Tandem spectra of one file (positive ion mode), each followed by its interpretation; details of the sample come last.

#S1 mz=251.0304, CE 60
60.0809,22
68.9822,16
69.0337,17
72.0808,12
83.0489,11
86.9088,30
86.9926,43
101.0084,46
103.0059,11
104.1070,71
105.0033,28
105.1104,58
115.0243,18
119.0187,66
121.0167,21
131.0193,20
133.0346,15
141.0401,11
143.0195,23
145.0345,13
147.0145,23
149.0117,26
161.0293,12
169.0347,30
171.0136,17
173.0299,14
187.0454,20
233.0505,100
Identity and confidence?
By mass alone: 83.0489 C5H7O+, 69.0337 C4H5O+. Observed at 28 s.

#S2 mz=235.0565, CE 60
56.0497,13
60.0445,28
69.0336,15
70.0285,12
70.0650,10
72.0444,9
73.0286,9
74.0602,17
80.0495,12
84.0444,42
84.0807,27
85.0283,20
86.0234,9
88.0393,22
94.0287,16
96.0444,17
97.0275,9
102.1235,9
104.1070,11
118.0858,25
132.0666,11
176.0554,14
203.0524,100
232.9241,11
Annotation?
By mass alone: 88.0393 C3H6NO2+, 86.0234 C3H4NO2+, 85.0283 C4H5O2+, 74.0602 C3H8NO+, 73.0286 C3H5O2+, 72.0444 C3H6NO+, 70.0285 C3H4NO+, 69.0336 C4H5O+, 60.0445 C2H6NO+. The spectrum may be mixed. Observed at 28 s.

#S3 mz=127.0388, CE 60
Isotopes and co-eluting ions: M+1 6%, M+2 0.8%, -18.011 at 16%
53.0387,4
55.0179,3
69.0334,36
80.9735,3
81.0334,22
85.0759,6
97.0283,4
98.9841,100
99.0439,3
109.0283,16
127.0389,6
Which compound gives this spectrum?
Composition C6H7O3+; not identified further. Some main peaks are unassigned, so the spectrum may be mixed. Observed at 30 s.

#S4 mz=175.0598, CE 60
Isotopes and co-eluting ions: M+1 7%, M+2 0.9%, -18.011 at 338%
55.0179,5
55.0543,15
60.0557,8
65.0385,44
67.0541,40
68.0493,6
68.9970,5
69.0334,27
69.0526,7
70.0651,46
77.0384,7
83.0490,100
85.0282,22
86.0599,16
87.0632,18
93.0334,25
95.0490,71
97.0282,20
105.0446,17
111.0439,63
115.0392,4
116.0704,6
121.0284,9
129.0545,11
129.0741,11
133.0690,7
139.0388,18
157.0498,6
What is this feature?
Mass differences fit 2 H2O to 139.0388, CH2O2 to 129.0545, CH2O2 + H2O to 111.0439. By mass alone: 157.0498 C7H9O4+, 129.0545 C6H9O3+, 111.0439 C6H7O2+, 105.0446 C6H5N2+, 97.0282 C5H5O2+, 95.0490 C6H7O+, 85.0282 C4H5O2+, 83.0490 C5H7O+, 70.0651 C4H8N+, 69.0334 C4H5O+, 68.0493 C4H6N+, 67.0541 C5H7+, 65.0385 C5H5+, 55.0543 C4H7+. Possible markers: 70.0651 (proline immonium). Observed at 33 s.

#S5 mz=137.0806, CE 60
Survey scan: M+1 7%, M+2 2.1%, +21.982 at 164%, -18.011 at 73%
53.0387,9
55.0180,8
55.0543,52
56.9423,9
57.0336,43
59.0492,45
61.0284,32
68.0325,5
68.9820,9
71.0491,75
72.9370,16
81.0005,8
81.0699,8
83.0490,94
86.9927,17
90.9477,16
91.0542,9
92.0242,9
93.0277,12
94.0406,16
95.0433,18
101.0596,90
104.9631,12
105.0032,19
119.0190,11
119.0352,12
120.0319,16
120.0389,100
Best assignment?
Composition C5H13O4+; not identified further. Observed at 33 s.
Possible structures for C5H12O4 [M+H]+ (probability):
Pentaerythritol, OCC(CO)(CO)CO (30%)
2-Methylerythritol, CC(O)(CO)C(O)CO (7%)
2-Deoxy-erythro-pentitol, OCCC(O)C(O)CO (6%)
3-(hydroxymethyl)butane-1,2,4-triol, OCC(O)C(CO)CO (3%)
something else (54%)
Assigned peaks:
53.0387 C4H5+
55.0180 C3H3O+
55.0543 C4H7+
57.0336 C3H5O+
59.0492 C3H7O+
61.0284 C2H5O2+
71.0491 C4H7O+
83.0490 C5H7O+
101.0596 C5H9O2+

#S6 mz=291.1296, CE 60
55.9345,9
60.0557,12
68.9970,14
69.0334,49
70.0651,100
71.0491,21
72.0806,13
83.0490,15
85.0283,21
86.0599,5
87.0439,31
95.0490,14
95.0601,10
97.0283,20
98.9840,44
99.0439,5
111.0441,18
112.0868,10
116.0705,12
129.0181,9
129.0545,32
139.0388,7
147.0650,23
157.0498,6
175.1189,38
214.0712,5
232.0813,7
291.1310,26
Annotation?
By mass alone: 147.0650 C6H11O4+, 139.0388 C7H7O3+, 129.0545 C6H9O3+, 129.0181 C5H5O4+, 116.0705 C5H10NO2+, 112.0868 C5H10N3+, 111.0441 C6H7O2+, 99.0439 C5H7O2+, 97.0283 C5H5O2+, 95.0601 C5H7N2+, 95.0490 C6H7O+, 87.0439 C4H7O2+, 86.0599 C4H8NO+, 85.0283 C4H5O2+, 83.0490 C5H7O+, 72.0806 C4H10N+, 71.0491 C4H7O+, 70.0651 C4H8N+, 69.0334 C4H5O+. Possible markers: 70.0651 (proline immonium). The spectrum may be mixed. Observed at 36 s.

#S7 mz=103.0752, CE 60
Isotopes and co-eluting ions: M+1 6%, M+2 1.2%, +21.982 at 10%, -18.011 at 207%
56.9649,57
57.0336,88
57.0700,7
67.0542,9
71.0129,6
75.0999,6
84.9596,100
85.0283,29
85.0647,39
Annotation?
C5H11O2+; most likely C5H10O2 as [M+H]+. No structure assigned. Observed at 38 s.

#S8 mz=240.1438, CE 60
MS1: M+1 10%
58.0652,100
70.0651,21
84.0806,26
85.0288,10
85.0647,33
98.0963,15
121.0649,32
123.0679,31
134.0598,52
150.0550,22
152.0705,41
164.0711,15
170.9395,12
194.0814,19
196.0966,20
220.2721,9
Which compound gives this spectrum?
Ranked ion formulas (unconfirmed): C9H22NO6+ 0.82. Under C9H22NO6+: main product ions: 152.0705 C8H10NO2+, 121.0649 C8H9O+, 98.0963 C6H12N+, 85.0647 C5H9O+, 85.0288 C4H5O2+, 84.0806 C5H10N+, 70.0651 C4H8N+, 58.0652 C3H8N+. Observed at 42 s.

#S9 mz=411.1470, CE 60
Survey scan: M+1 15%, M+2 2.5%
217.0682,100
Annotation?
Ranked ion formulas (unconfirmed): C20H27O7S+ 0.57. The first would be C20H26O7S as [M+H]+. Observed at 47 s.

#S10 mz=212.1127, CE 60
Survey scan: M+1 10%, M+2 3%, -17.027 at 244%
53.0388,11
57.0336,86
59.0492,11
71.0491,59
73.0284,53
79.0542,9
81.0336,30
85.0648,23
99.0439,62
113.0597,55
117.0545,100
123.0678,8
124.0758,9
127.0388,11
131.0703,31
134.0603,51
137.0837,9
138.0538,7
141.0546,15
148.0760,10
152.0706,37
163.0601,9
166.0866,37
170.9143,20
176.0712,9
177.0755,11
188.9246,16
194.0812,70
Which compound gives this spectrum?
Best ion formula, uncertain: C7H18NO6+. Observed at 47 s.
Assigned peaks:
53.0388 C4H5+
57.0336 C3H5O+
59.0492 C3H7O+
71.0491 C4H7O+
73.0284 C3H5O2+
79.0542 C6H7+
81.0336 C5H5O+
85.0648 C5H9O+
99.0439 C5H7O2+
113.0597 C6H9O2+
117.0545 C5H9O3+
127.0388 C6H7O3+
131.0703 C6H11O3+
141.0546 C7H9O3+
163.0601 C6H11O5+
177.0755 C7H13O5+

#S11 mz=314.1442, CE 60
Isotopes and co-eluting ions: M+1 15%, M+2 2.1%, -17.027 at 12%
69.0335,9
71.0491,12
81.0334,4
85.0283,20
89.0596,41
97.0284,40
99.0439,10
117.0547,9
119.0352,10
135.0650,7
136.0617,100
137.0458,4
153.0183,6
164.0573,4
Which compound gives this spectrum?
C11H24NO9+; most likely C11H20O9 as [M+NH4]+. No structure assigned. Observed at 55 s.
Assigned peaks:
69.0335 C4H5O+
71.0491 C4H7O+
81.0334 C5H5O+
85.0283 C4H5O2+
89.0596 C4H9O2+
97.0284 C5H5O2+
99.0439 C5H7O2+
117.0547 C5H9O3+
135.0650 C5H11O4+
153.0183 C7H5O4+

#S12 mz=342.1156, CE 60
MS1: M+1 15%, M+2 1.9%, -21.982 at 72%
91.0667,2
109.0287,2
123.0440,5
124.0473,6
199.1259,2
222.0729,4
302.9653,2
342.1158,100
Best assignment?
Composition C13H21NNaO8+; not identified further. Another ion of the same compound would help confirm this. Observed at 59 s.

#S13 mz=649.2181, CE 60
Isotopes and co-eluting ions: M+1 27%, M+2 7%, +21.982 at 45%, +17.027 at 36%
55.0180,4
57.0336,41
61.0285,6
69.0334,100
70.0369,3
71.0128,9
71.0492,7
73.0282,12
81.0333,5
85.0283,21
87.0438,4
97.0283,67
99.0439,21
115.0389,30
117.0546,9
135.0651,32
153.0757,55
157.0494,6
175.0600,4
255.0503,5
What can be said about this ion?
Best ion formula, uncertain: C24H41O20+. Observed at 62 s.
Assigned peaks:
57.0336 C3H5O+
61.0285 C2H5O2+
69.0334 C4H5O+
71.0128 C3H3O2+
71.0492 C4H7O+
73.0282 C3H5O2+
81.0333 C5H5O+
85.0283 C4H5O2+
97.0283 C5H5O2+
99.0439 C5H7O2+
115.0389 C5H7O3+
117.0546 C5H9O3+
135.0651 C5H11O4+
153.0757 C5H13O5+
157.0494 C7H9O4+
175.0600 C7H11O5+
255.0503 C11H11O7+

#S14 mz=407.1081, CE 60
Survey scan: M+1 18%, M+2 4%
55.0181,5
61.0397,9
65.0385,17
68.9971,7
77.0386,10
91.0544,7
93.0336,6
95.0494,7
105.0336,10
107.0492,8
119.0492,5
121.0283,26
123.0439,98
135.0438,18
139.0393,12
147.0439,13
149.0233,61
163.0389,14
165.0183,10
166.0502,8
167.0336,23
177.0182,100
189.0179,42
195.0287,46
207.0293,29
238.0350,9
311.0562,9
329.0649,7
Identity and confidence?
Ranked ion formulas (unconfirmed): C18H19N2O9+ 0.89. The first would be C18H18N2O9 as [M+H]+. Under C18H19N2O9+: main product ions: 329.0649 C17H13O7+, 238.0350 C10H8NO6+, 207.0293 C10H7O5+, 195.0287 C9H7O5+, 177.0182 C9H5O4+, 167.0336 C8H7O4+, 166.0502 C8H8NO3+, 165.0183 C8H5O4+, 163.0389 C9H7O3+, 149.0233 C8H5O3+, 147.0439 C9H7O2+, 139.0393 C7H7O3+, 135.0438 C8H7O2+, 123.0439 C7H7O2+, 121.0283 C7H5O2+, 119.0492 C8H7O+, 107.0492 C7H7O+, 105.0336 C7H5O+, 95.0494 C6H7O+, 93.0336 C6H5O+, 91.0544 C7H7+, 77.0386 C6H5+, 68.9971 C3HO2+, 65.0385 C5H5+, 55.0181 C3H3O+. Observed at 66 s.

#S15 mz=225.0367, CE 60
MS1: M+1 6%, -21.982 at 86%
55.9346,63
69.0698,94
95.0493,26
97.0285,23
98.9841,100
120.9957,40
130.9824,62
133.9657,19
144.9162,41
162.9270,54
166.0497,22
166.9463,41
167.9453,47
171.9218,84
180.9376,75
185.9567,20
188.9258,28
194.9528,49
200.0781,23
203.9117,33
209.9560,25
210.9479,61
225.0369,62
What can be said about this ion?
Composition C8H10NaO6+; not identified further. Another ion of the same compound would help confirm this. Some main peaks are unassigned, so the spectrum may be mixed. Observed at 70 s.

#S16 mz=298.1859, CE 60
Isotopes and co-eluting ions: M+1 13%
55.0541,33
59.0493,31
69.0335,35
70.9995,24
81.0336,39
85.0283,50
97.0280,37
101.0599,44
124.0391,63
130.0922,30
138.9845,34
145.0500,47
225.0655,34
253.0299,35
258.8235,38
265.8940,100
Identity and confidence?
By mass alone: 97.0280 C5H5O2+, 85.0283 C4H5O2+, 81.0336 C5H5O+, 69.0335 C4H5O+, 59.0493 C3H7O+, 55.0541 C4H7+. Observed at 78 s.

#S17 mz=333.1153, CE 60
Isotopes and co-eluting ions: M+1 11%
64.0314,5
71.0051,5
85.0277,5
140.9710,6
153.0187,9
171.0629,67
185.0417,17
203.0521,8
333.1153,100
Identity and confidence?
Best ion formula, uncertain: C12H22NaO9+. Observed at 81 s.
Possible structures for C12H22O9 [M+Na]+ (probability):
CC1OC(C)(OC2OC(CO)C(O)C(O)C2O)C(O)C1O (10%)
something else (90%)
Assigned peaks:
85.0277 C4H5O2+
153.0187 C7H5O4+
171.0629 C6H12NaO4+
185.0417 C6H10NaO5+
203.0521 C6H12NaO6+
333.1153 C12H22NaO9+ precursor

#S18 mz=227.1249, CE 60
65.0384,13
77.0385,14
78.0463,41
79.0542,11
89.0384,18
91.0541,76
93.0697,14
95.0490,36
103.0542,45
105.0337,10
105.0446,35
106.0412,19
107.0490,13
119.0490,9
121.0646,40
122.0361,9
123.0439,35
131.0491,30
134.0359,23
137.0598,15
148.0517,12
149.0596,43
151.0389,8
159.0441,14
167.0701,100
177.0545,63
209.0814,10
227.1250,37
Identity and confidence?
By mass alone: 167.0701 C9H11O3+, 105.0446 C6H5N2+. The spectrum may be mixed. Observed at 131 s.

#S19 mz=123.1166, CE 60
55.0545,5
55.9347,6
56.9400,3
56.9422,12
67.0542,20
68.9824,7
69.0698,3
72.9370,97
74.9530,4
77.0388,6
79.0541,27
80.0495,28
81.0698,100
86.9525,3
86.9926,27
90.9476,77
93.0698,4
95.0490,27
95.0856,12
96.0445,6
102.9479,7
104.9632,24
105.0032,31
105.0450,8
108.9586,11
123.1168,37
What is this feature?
Composition C9H15+; not identified further. Possibly formed in the source. Some main peaks are unassigned, so the spectrum may be mixed. The spectrum may be mixed. Observed at 132 s.

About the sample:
Organism or sample type: Quercus ilex
Mass spectrometer: Thermo Q Exactive Orbitrap
Treatment: control (watered, not inoculated)
Material: leaf
Method: positive mode
Time: day 12
This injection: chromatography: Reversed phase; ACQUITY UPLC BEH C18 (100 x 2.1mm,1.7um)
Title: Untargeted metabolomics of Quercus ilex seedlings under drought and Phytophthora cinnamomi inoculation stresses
